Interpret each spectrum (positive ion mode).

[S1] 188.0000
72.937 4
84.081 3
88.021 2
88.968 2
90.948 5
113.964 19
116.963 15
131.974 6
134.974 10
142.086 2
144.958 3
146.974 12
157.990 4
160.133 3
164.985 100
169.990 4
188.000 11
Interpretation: Likely inorganic or metal-containing ion. Estimated probability 0.80. Observed at 2.4 min.

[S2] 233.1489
56.050 7 C3H6N+ loss of C7H15NO4
58.065 3
74.060 100 C3H8NO+ loss of C7H13NO3
84.044 2
85.028 1
86.096 13 C5H12N+ loss of C5H9NO4
101.071 3
132.102 27 C6H14NO2+ loss of C4H7NO2
143.118 1
169.134 3
186.139 1
187.144 15 C9H19N2O2+ loss of CH2O2
215.139 4
233.149 6 C10H21N2O4+ precursor
Interpretation: Likely formula C10H20N2O4 ([M+H]+, ion C10H21N2O4+). Estimated probability 0.99. Observed at 2.4 min.
Candidates for C10H20N2O4 [M+H]+, with the chance of each: Threonylleucine, CC(C)CC(NC(=O)C(N)C(C)O)C(=O)O 0.30; Thr-Ile, CCC(C)C(NC(=O)C(N)C(C)O)C(=O)O 0.10; something else 0.60

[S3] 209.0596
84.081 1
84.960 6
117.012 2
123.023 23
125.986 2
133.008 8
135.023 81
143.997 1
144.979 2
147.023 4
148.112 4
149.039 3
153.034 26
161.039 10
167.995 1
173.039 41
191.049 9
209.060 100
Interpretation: Best ion formula, uncertain: C14H9O2+. A better scan would help confirm this. Estimated probability 0.55. Observed at 2.4 min.

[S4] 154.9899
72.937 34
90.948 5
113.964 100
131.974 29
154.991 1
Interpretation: Likely inorganic or metal-containing ion. Estimated probability 0.80. Observed at 2.4 min.

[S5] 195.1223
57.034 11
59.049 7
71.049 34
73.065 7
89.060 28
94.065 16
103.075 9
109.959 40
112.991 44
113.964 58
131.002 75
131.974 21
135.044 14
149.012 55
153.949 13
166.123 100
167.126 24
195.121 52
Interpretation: Best ion formula, uncertain: C8H19O5+. Much of the strong signal is not assigned to this ion. Observed at 2.4 min.

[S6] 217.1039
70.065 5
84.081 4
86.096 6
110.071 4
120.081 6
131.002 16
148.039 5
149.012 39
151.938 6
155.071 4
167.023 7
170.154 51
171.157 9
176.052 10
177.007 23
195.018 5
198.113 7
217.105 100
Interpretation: No annotation. Observed at 2.5 min.

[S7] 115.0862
56.050 3 C3H6N+ loss of C2H5NO
58.065 22 C3H8N+ loss of C2H3NO
87.092 15 C4H11N2+ loss of CO
115.087 100 C5H11N2O+ precursor
Interpretation: [M+H]+ of C5H10N2O; best candidate, uncertain: 1,3-Dimethyl-2-imidazolidinone, CN1CCN(C)C1=O. Estimated probability 0.68. Observed at 2.5 min.
Candidates for C5H10N2O [M+H]+, with the chance of each: 1,3-Dimethyl-2-imidazolidinone, CN1CCN(C)C1=O 0.68; 1-methylpiperazin-2-one, CN1CCNCC1=O 0.07; something else 0.25

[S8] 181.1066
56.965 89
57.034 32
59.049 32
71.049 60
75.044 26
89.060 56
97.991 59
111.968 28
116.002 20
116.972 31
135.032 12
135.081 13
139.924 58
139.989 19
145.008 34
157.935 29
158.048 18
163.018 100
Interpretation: Likely formula C7H16O5 ([M+H]+, ion C7H17O5+). Much of the strong signal is not assigned to this ion. Observed at 2.5 min.

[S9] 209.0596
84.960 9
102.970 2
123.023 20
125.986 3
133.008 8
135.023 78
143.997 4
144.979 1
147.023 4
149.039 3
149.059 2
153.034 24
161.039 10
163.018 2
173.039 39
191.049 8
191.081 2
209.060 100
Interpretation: Best ion formula, uncertain: C14H9O2+. A better scan would help confirm this. Estimated probability 0.54. Observed at 2.5 min.

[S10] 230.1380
166.123 10 C10H16NO+ loss of CH2O2 + H2O
184.133 77 C10H18NO2+ loss of CH2O2
212.128 1
230.139 100 C11H20NO4+ precursor
Interpretation: Likely formula C11H19NO4 ([M+H]+, ion C11H20NO4+). Class: Carboxylic acids and derivatives. Estimated probability 0.90. Observed at 2.5 min.
Candidates for C11H19NO4 [M+H]+, with the chance of each: 4-butan-2-yl-3-(carboxymethyl)pyrrolidine-2-carboxylic acid, CCC(C)C1CNC(C(=O)O)C1CC(=O)O 0.10; CCC(C(=O)O)N1CC(CCCO)CC1=O (in silico) 0.07; CCC(C(=O)O)N1CC(CC(C)O)CC1=O 0.05; something else 0.78

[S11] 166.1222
68.050 3 C4H6N+ loss of C6H10O
79.054 2 C6H7+ loss of C4H9NO
80.049 3 C5H6N+ loss of C5H10O
84.960 12
92.049 3 C6H6N+ loss of C4H10O
93.070 2 C7H9+ loss of C3H7NO
96.081 3 C6H10N+ loss of C4H6O
102.022 4
106.065 3 C7H8N+ loss of C3H8O
120.081 12 C8H10N+ loss of C2H6O
122.096 7 C8H12N+ loss of C2H4O
124.956 2
125.954 3
131.086 4 C10H11+ loss of H2O + NH3
137.079 5
138.128 6 C9H16N+ loss of CO
148.112 12 C10H14N+ loss of H2O
166.123 100 C10H16NO+ precursor
Interpretation: Best ion formula, uncertain: C10H16NO+. Estimated probability 0.86. Observed at 2.5 min.

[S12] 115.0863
56.050 3 C3H6N+ loss of C2H5NO
58.065 21 C3H8N+ loss of C2H3NO
70.065 1
71.029 1
80.034 1
87.092 14 C4H11N2+ loss of CO
92.000 1
115.087 100 C5H11N2O+ precursor
Interpretation: [M+H]+ of C5H10N2O; best candidate, uncertain: 1,3-Dimethyl-2-imidazolidinone, CN1CCN(C)C1=O. Estimated probability 0.68. Observed at 2.6 min.
Candidates for C5H10N2O [M+H]+, with the chance of each: 1,3-Dimethyl-2-imidazolidinone, CN1CCN(C)C1=O 0.68; 1-methylpiperazin-2-one, CN1CCNCC1=O 0.07; something else 0.25

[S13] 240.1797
71.049 9 C4H7O+ loss of C6H19NO4
85.065 2
89.060 100 C4H9O2+ loss of C6H17NO3
90.063 8
99.044 4 C5H7O2+ loss of C5H19NO3
107.070 3
124.039 4
125.992 2
133.086 30
134.090 2
164.985 2
183.059 3
191.102 2
194.080 3
196.097 2
217.048 3
222.075 2
237.092 4
Interpretation: Best ion formula, uncertain: C10H26NO5+. Estimated probability 0.66. Observed at 2.6 min.
Candidates for C10H22O5 [M+NH4]+, with the chance of each: 3,6,9,12-Tetraoxatetradecan-1-ol, CCOCCOCCOCCOCCO 0.48; something else 0.52

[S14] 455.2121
70.065 4
72.081 4 C4H10N+
116.071 30 C5H10NO2+
122.060 3
161.071 1
195.076 18 C9H11N2O3+
223.071 100 C10H11N2O4+
232.144 3
260.139 1
294.144 8 C14H20N3O4+ loss of C6H11NO4
322.140 4 C15H20N3O5+ loss of C5H11NO3
Interpretation: Best ion formula, uncertain: C20H31N4O8+. This ion alone may not settle the call. Estimated probability 0.65. Observed at 2.6 min.

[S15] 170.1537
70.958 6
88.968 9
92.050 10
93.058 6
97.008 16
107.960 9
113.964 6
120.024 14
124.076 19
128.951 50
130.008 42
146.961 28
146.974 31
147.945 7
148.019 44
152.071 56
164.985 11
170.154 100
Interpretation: Best ion formula, uncertain: C10H20NO+. The call may need more than this one scan. Observed at 2.6 min.

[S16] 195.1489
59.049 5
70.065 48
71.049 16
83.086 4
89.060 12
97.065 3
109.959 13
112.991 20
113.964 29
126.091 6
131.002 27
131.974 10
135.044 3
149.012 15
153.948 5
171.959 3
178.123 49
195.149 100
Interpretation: Best ion formula, uncertain: C11H19N2O+. The call may need more than this one scan. Observed at 2.6 min.

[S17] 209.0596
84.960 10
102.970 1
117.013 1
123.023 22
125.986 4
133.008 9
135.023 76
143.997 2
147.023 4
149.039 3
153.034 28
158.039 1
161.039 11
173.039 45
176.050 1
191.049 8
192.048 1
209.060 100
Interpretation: Best ion formula, uncertain: C14H9O2+. A better scan would help confirm this. Estimated probability 0.53. Observed at 2.6 min.

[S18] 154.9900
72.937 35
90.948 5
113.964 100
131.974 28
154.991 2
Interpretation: Likely inorganic or metal-containing ion. Estimated probability 0.80. Observed at 2.6 min.

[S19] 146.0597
86.096 10
91.054 3
101.060 5
113.071 2
118.065 100 C8H8N+ loss of CO
121.966 7
122.019 10
123.964 3
146.060 55 C9H8NO+ precursor
Interpretation: The ion is C9H8NO+. A better scan would help confirm this. Estimated probability 0.97. Observed at 2.7 min.

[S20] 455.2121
70.065 5 C4H8N+
72.081 5 C4H10N+
84.081 1
86.096 2
116.071 29 C5H10NO2+
122.060 3
129.102 1
188.071 7 C11H10NO2+
195.076 16 C9H11N2O3+
223.071 100 C10H11N2O4+
232.145 3
260.141 2
294.145 11 C14H20N3O4+ loss of C6H11NO4
322.140 5 C15H20N3O5+ loss of C5H11NO3
Interpretation: Best ion formula, uncertain: C20H31N4O8+. This ion alone may not settle the call. Estimated probability 0.64. Observed at 2.7 min.

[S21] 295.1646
84.044 14 C4H6NO+
84.081 2
86.096 100 C5H12N+
102.055 4 C4H8NO2+ loss of C11H15NO2
120.081 31 C8H10N+ loss of C7H13NO4
129.102 1
136.076 7 C8H10NO+ loss of C7H13NO3
165.055 8 C9H9O3+ loss of C6H14N2O
166.086 45 C9H12NO2+ loss of C6H11NO2
182.081 12 C9H12NO3+ loss of C6H11NO
186.091 3
231.113 29 C13H15N2O2+ loss of C2H8O2
259.107 2
277.118 7
Interpretation: Tentatively H-Leu-Tyr-OH, CC(C)CC(N)C(=O)NC(Cc1ccc(O)cc1)C(=O)O or a related isomer (C15H22N2O4, [M+H]+). Class: Carboxylic acids and derivatives. Estimated probability 0.56. Observed at 2.7 min.
Candidates for C15H22N2O4 [M+H]+, with the chance of each: H-Leu-Tyr-OH, CC(C)CC(N)C(=O)NC(Cc1ccc(O)cc1)C(=O)O 0.56; Ile-Tyr, CCC(C)C(N)C(=O)NC(Cc1ccc(O)cc1)C(=O)O 0.11; something else 0.33

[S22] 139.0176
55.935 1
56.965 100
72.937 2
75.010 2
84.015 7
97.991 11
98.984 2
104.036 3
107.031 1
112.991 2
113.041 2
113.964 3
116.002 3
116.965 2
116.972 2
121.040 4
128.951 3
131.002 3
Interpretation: Reads as calcium adduct ion (CaC4H7N2O+). Estimated probability 0.92. Observed at 2.7 min.

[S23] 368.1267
106.065 100 C7H8N+
128.053 19 C6H10NS+
130.069 10 C6H12NS+
134.060 14 C8H8NO+
147.092 33 C9H11N2+
151.087 24 C8H11N2O+
160.043 55 C6H10NO2S+
174.058 65 C7H12NO2S+ loss of C9H10N2O3
175.087 62 C10H11N2O+ loss of C6H11NO4S
189.069 49
191.085 16
216.084 10 C13H14NS+ loss of C3H8N2O5
261.106 19 C14H17N2OS+ loss of C2H5NO4
262.090 15 C14H16NO2S+ loss of C2H6N2O3
279.116 28 C14H19N2O2S+ loss of C2H3NO3
289.099 10
307.111 47 C15H19N2O3S+ loss of CH3NO2
324.137 13 C15H22N3O3S+ loss of CO2
Interpretation: Tentatively CC1(C)SC(C(NC(=O)C(N)c2ccccc2)C(=O)O)NC1C(=O)O or a related isomer (C16H21N3O5S, [M+H]+). Class: Carboxylic acids and derivatives. Estimated probability 0.60. Observed at 2.7 min.
Candidates for C16H21N3O5S [M+H]+, with the chance of each: CC1(C)SC(C(NC(=O)C(N)c2ccccc2)C(=O)O)NC1C(=O)O 0.60; something else 0.40

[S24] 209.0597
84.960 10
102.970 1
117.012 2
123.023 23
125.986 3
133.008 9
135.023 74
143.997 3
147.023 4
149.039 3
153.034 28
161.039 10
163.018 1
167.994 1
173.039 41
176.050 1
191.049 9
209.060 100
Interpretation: Tentative formulas, best first: C14H9O2+ (score 0.78, explains 68%). Losses from the precursor: H2O to 191.049, 2 H2O to 173.039. Observed at 2.7 min.

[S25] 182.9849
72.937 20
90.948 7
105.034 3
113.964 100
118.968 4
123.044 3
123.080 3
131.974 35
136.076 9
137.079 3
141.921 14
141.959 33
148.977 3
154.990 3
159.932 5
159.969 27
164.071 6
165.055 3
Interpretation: Likely inorganic or metal-containing ion. Estimated probability 0.80. Observed at 2.7 min.

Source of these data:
Species: Hyaena hyaena
MS platform: Q Exactive
Sample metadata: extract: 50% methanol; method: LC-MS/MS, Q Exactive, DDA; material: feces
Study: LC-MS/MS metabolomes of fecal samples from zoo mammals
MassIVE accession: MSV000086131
